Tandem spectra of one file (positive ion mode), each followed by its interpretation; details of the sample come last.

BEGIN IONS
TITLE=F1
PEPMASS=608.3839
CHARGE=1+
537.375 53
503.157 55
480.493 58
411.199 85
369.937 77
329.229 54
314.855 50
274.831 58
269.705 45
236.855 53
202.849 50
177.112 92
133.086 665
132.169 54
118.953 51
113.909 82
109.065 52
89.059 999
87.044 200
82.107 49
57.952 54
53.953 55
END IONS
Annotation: Likely HO-PEG13-OH, OCCOCCOCCOCCOCCOCCOCCOCCOCCOCCOCCOCCOCCO (C26H54O14, [M+NH4]+). Class: Organooxygen compounds. This scan alone may not settle the call. tR 7.0 min.
Possible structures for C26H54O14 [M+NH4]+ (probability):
  HO-PEG13-OH, OCCOCCOCCOCCOCCOCCOCCOCCOCCOCCOCCOCCOCCO 0.79
  something else 0.21

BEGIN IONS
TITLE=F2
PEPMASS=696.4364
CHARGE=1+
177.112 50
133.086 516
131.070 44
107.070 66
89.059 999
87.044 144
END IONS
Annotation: Fragment formulas: 133.086 C6H13O3+, 89.059 C4H9O2+, 87.044 C4H7O2+. Likely HO-PEG15-OH, OCCOCCOCCOCCOCCOCCOCCOCCOCCOCCOCCOCCOCCOCCOCCO (C30H62O16, [M+NH4]+). Class: Organooxygen compounds. tR 7.6 min.
Possible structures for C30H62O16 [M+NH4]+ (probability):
  HO-PEG15-OH, OCCOCCOCCOCCOCCOCCOCCOCCOCCOCCOCCOCCOCCOCCOCCO 0.89
  something else 0.11

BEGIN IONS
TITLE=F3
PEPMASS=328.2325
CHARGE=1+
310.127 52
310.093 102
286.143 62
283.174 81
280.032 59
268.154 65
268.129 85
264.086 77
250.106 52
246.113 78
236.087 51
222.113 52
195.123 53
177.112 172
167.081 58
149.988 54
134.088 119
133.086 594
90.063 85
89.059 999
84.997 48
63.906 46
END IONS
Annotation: [M+NH4]+ of C14H30O7; best candidate, uncertain: CCOCCOCCOCCOCCOCCOCCO. Class: Organooxygen compounds. This scan alone may not settle the call. tR 2.2 min.
Possible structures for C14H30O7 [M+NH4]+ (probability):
  CCOCCOCCOCCOCCOCCOCCO 0.53
  something else 0.47

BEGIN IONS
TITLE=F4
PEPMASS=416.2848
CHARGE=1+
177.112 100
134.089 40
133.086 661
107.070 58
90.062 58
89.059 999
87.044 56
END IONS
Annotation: Main product ions: 177.112 C8H17O4+, 133.086 C6H13O3+, 89.059 C4H9O2+. Ion C18H42NO9+, likely [M+NH4]+ of C18H38O9; structure open. Class: Organooxygen compounds. tR 3.0 min.
Possible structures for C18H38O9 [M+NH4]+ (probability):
  3,6,9,12,15,18,21,24-octaoxahexacosan-1-ol, CCOCCOCCOCCOCCOCCOCCOCCOCCO 0.41
  something else 0.59

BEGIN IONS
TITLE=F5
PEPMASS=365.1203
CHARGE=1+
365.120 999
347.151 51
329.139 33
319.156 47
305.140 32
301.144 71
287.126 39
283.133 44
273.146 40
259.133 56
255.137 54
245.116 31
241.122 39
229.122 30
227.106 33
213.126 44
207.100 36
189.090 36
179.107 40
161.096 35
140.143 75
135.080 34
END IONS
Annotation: Ion formula C16H22NaO8+; adduct and structure open. Another ion of the same compound would help confirm this. tR 7.9 min.

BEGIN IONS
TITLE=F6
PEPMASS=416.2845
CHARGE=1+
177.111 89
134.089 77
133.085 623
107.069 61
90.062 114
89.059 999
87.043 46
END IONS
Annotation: Peaks explained: 177.111 C8H17O4+, 133.085 C6H13O3+, 107.069 C4H11O3+, 89.059 C4H9O2+, 87.043 C4H7O2+. Ion C18H42NO9+, likely [M+NH4]+ of C18H38O9; structure open. Class: Organooxygen compounds. tR 4.2 min.
Possible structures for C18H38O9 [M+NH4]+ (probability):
  3,6,9,12,15,18,21,24-octaoxahexacosan-1-ol, CCOCCOCCOCCOCCOCCOCCOCCOCCO 0.41
  something else 0.59

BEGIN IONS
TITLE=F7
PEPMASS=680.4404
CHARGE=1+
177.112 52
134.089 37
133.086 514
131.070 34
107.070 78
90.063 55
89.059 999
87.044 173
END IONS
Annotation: Peaks explained: 133.086 C6H13O3+, 89.059 C4H9O2+. Ion C30H66NO15+, likely [M+NH4]+ of C30H62O15; structure open. tR 7.1 min.
Possible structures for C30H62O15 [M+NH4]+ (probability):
  CCOCCOCCOCCOCCOCCOCCOCCOCCOCCOCCOCCOCCOCCOCCO 0.43
  OCCOCCOCCOCCOCCOCCOCCCCOCCOCCOCCOCCOCCOCCOCCO 0.17
  something else 0.40

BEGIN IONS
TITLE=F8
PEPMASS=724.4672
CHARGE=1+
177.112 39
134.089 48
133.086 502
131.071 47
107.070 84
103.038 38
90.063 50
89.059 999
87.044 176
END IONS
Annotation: Main product ions: 133.086 C6H13O3+, 131.071 C6H11O3+, 107.070 C4H11O3+, 89.059 C4H9O2+, 87.044 C4H7O2+. Tentative composition C32H70NO16+. tR 7.7 min.
Possible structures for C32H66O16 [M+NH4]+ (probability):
  OCCOCCOCCOCCOCCOCCOCCOCCCCOCCOCCOCCOCCOCCOCCOCCO (in silico) 0.11
  CCOCCOCCOCCOCCOCCOCCOCCOCCOCCOCCOCCOCCOCCOCCOCCO 0.04
  something else 0.85

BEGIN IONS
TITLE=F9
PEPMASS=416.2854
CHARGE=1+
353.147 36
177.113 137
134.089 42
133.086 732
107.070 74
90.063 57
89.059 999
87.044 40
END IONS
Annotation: Fragments: 177.113 C8H17O4+, 133.086 C6H13O3+, 107.070 C4H11O3+, 89.059 C4H9O2+, 87.044 C4H7O2+. Ion C18H42NO9+, likely [M+NH4]+ of C18H38O9; structure open. tR 2.2 min.
Possible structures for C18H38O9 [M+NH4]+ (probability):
  3,6,9,12,15,18,21,24-octaoxahexacosan-1-ol, CCOCCOCCOCCOCCOCCOCCOCCOCCO 0.41
  something else 0.59

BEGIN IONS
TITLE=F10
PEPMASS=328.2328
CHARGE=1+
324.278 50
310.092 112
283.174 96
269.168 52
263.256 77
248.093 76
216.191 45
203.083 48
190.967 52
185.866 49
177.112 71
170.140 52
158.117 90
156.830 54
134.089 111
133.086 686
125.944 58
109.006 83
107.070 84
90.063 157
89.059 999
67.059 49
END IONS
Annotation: [M+NH4]+ of C14H30O7; best candidate, uncertain: CCOCCOCCOCCOCCOCCOCCO. Class: Organooxygen compounds. This scan alone may not settle the call. tR 1.5 min.
Possible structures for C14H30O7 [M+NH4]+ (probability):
  CCOCCOCCOCCOCCOCCOCCO 0.53
  something else 0.47

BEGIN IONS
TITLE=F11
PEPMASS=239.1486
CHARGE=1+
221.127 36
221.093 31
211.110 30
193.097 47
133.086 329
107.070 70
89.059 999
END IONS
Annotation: Fragments: 133.086 C6H13O3+, 107.070 C4H11O3+, 89.059 C4H9O2+. Likely pentaethylene glycol, OCCOCCOCCOCCOCCO (C10H22O6, [M+H]+). Class: Organooxygen compounds. tR 2.1 min.
Possible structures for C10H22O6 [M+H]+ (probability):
  pentaethylene glycol, OCCOCCOCCOCCOCCO 0.81
  something else 0.19

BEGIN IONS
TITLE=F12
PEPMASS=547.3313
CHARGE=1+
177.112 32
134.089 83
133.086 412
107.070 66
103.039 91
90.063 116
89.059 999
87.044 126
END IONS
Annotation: Main product ions: 133.086 C6H13O3+, 107.070 C4H11O3+, 103.039 C4H7O3+, 89.059 C4H9O2+, 87.044 C4H7O2+. Likely dodecaethylene glycol, OCCOCCOCCOCCOCCOCCOCCOCCOCCOCCOCCOCCO (C24H50O13, [M+H]+). Class: Organooxygen compounds. tR 6.8 min.
Possible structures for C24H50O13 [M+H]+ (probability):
  dodecaethylene glycol, OCCOCCOCCOCCOCCOCCOCCOCCOCCOCCOCCOCCO 0.83
  something else 0.17

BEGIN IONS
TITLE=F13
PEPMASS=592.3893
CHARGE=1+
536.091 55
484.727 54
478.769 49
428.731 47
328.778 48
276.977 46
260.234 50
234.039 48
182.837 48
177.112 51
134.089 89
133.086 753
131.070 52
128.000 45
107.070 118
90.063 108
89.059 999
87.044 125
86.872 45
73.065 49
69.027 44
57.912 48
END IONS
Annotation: Main product ions: 133.086 C6H13O3+, 89.059 C4H9O2+. Ion C26H58NO13+, likely [M+NH4]+ of C26H54O13; structure open. Class: Organooxygen compounds. tR 6.2 min.
Possible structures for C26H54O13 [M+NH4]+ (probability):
  CCOCCOCCOCCOCCOCCOCCOCCOCCOCCOCCOCCOCCO 0.16
  OCCOCCOCCOCCOCCOCCCCOCCOCCOCCOCCOCCOCCO 0.09
  something else 0.75

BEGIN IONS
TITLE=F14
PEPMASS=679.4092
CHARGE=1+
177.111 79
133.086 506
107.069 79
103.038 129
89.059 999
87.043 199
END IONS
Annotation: Assigned ions: 133.086 C6H13O3+, 89.059 C4H9O2+. Likely HO-PEG15-OH, OCCOCCOCCOCCOCCOCCOCCOCCOCCOCCOCCOCCOCCOCCOCCO (C30H62O16, [M+H]+). Class: Organooxygen compounds. tR 7.6 min.
Possible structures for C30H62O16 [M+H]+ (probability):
  HO-PEG15-OH, OCCOCCOCCOCCOCCOCCOCCOCCOCCOCCOCCOCCOCCOCCOCCO 0.86
  something else 0.14

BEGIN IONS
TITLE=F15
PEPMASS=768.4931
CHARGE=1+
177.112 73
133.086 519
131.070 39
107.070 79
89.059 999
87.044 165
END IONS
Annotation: Main product ions: 133.086 C6H13O3+, 89.059 C4H9O2+. Ion C34H74NO17+, likely [M+NH4]+ of C34H70O17; structure open. Class: Organooxygen compounds. tR 7.7 min.
Possible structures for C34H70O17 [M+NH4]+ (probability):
  CCOCCOCCOCCOCCOCCOCCOCCOCCOCCOCCOCCOCCOCCOCCOCCOCCO (in silico) 0.14
  something else 0.86

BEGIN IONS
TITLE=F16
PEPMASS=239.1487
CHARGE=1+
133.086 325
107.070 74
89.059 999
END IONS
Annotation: Main product ions: 133.086 C6H13O3+, 107.070 C4H11O3+, 89.059 C4H9O2+. Likely pentaethylene glycol, OCCOCCOCCOCCOCCO (C10H22O6, [M+H]+). tR 2.6 min.
Possible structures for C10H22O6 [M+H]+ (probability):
  pentaethylene glycol, OCCOCCOCCOCCOCCO 0.84
  something else 0.16

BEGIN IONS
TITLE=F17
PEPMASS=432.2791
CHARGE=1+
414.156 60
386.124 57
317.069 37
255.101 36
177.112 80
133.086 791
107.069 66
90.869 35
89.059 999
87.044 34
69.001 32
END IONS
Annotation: Peaks explained: 177.112 C8H17O4+, 133.086 C6H13O3+, 89.059 C4H9O2+. Likely Nonaethylene glycol, OCCOCCOCCOCCOCCOCCOCCOCCOCCO (C18H38O10, [M+NH4]+). Class: Organooxygen compounds. tR 4.3 min.
Possible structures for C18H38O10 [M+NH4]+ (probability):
  Nonaethylene glycol, OCCOCCOCCOCCOCCOCCOCCOCCOCCO 0.85
  something else 0.15

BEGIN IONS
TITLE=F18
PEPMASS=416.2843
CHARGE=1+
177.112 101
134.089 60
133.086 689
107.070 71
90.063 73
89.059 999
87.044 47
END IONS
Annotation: Main product ions: 177.112 C8H17O4+, 133.086 C6H13O3+, 107.070 C4H11O3+, 89.059 C4H9O2+, 87.044 C4H7O2+. Ion C18H42NO9+, likely [M+NH4]+ of C18H38O9; structure open. Class: Organooxygen compounds. tR 3.5 min.
Possible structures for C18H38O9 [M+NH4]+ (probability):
  3,6,9,12,15,18,21,24-octaoxahexacosan-1-ol, CCOCCOCCOCCOCCOCCOCCOCCOCCO 0.41
  something else 0.59

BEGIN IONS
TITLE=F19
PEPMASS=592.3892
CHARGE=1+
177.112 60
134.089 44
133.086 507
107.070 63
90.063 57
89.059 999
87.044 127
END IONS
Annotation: Fragment formulas: 133.086 C6H13O3+, 89.059 C4H9O2+, 87.044 C4H7O2+. Ion C26H58NO13+, likely [M+NH4]+ of C26H54O13; structure open. Class: Organooxygen compounds. tR 6.6 min.
Possible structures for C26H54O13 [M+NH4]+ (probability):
  CCOCCOCCOCCOCCOCCOCCOCCOCCOCCOCCOCCOCCO 0.43
  OCCOCCOCCOCCOCCOCCCCOCCOCCOCCOCCOCCOCCO 0.05
  something else 0.52

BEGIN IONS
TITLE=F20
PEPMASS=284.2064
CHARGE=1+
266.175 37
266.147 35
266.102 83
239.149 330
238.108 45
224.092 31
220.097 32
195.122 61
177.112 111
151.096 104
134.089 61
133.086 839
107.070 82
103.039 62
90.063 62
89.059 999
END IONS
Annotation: Losses from the precursor: C2H7N to 239.149. Assigned ions: 239.149 C10H23O6+, 151.096 C6H15O4+, 133.086 C6H13O3+, 107.070 C4H11O3+, 103.039 C4H7O3+, 89.059 C4H9O2+. Ion C12H30NO6+, likely [M+NH4]+ of C12H26O6; structure open. Class: Organooxygen compounds. tR 2.8 min.
Possible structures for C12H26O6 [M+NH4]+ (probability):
  3,6,9,12,15-Pentaoxaheptadecan-1-ol, CCOCCOCCOCCOCCOCCO 0.41
  something else 0.59

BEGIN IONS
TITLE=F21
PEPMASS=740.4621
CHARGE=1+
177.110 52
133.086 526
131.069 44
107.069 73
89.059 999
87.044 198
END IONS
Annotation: Peaks explained: 133.086 C6H13O3+, 131.069 C6H11O3+, 107.069 C4H11O3+, 89.059 C4H9O2+, 87.044 C4H7O2+. Likely HO-PEG16-OH, OCCOCCOCCOCCOCCOCCOCCOCCOCCOCCOCCOCCOCCOCCOCCOCCO (C32H66O17, [M+NH4]+). Class: Organooxygen compounds. tR 8.1 min.
Possible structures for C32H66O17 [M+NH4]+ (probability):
  HO-PEG16-OH, OCCOCCOCCOCCOCCOCCOCCOCCOCCOCCOCCOCCOCCOCCOCCOCCO 0.83
  something else 0.17

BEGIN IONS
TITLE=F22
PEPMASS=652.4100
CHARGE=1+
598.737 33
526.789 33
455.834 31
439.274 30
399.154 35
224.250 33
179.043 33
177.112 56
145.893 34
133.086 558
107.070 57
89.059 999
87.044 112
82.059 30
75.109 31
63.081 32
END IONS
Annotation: Assigned ions: 133.086 C6H13O3+, 107.070 C4H11O3+, 89.059 C4H9O2+, 87.044 C4H7O2+. Likely HO-PEG14-OH, OCCOCCOCCOCCOCCOCCOCCOCCOCCOCCOCCOCCOCCOCCO (C28H58O15, [M+NH4]+). Class: Organooxygen compounds. tR 7.5 min.
Possible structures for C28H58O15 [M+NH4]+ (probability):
  HO-PEG14-OH, OCCOCCOCCOCCOCCOCCOCCOCCOCCOCCOCCOCCOCCOCCO 0.83
  something else 0.17

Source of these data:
Source given for the study: environmental samples
MS platform: Q Exactive
Preparation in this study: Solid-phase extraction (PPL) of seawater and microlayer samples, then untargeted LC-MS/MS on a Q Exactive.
Material: dissolved organic matter
Extract: solid-phase extraction (PPL)
Setting: seaspray mesocosm
Dataset: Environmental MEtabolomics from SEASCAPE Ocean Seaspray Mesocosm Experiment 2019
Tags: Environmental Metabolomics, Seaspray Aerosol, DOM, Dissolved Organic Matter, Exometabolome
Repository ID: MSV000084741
